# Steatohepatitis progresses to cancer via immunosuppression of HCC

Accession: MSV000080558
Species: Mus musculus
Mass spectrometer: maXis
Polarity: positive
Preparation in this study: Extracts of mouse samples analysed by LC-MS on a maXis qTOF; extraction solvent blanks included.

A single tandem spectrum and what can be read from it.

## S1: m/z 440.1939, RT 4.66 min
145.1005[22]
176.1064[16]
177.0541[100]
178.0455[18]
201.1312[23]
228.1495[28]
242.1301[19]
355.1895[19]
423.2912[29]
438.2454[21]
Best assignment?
By mass alone: 145.1005 C11H13+.
